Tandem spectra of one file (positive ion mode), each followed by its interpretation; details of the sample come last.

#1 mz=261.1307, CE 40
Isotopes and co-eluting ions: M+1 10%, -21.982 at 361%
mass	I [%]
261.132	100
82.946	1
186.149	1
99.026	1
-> The ion is C10H22NaO6+. Another ion of the same compound would help confirm this. It comes off at 24 s.

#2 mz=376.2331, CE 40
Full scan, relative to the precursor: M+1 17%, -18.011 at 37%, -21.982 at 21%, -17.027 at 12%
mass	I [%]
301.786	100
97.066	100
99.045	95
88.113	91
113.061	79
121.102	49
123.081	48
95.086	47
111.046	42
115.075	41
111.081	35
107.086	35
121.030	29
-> The ion is C18H34NO7+. This scan alone may not settle the call. It comes off at 35 s.
Peak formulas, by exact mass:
  95.086 C7H11+
  97.066 C6H9O+
  99.045 C5H7O2+
  107.086 C8H11+
  111.046 C6H7O2+
  111.081 C7H11O+
  113.061 C6H9O2+
  115.075 C6H11O2+
  121.030 C7H5O2+
  121.102 C9H13+
  123.081 C8H11O+

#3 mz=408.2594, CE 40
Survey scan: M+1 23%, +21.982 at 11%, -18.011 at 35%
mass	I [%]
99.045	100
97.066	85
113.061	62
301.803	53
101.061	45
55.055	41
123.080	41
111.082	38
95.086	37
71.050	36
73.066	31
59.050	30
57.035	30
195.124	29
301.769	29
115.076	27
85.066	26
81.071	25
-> Best ion formula, uncertain: C19H38NO8+. It comes off at 35 s.
Peak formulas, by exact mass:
  55.055 C4H7+
  57.035 C3H5O+
  59.050 C3H7O+
  71.050 C4H7O+
  73.066 C4H9O+
  81.071 C6H9+
  85.066 C5H9O+
  95.086 C7H11+
  97.066 C6H9O+
  99.045 C5H7O2+
  101.061 C5H9O2+
  111.082 C7H11O+
  113.061 C6H9O2+
  115.076 C6H11O2+
  123.080 C8H11O+
  195.124 C8H19O5+

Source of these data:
Organism: Homo sapiens; Rickettsia parkeri
Mass spectrometer: Thermo Q Exactive HF hybrid Orbitrap
Run details: time: 4 days; treatment: Rickettsia parkeri infection; material: A549 cells; strain: A549
Data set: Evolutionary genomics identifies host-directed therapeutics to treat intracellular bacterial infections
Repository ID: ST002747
